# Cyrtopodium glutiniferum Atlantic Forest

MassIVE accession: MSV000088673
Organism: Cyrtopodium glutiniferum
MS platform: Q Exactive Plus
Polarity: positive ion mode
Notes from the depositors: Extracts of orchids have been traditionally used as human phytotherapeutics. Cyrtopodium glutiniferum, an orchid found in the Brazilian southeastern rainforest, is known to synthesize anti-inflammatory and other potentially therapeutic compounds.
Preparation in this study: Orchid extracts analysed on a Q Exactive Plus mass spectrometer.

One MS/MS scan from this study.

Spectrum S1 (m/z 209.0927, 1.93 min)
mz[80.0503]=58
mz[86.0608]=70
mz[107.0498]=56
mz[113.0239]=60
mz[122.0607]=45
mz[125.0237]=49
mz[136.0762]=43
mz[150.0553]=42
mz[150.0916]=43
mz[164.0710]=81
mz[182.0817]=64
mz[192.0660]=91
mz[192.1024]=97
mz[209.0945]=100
Neutral losses: NH3 to 192.0660, HCN to 182.0817, CH3NO to 164.0710, C5H7NO3 to 80.0503. Ion formula probably C10H13N2O3+. Another ion of the same compound would help confirm this. (p = 0.71)
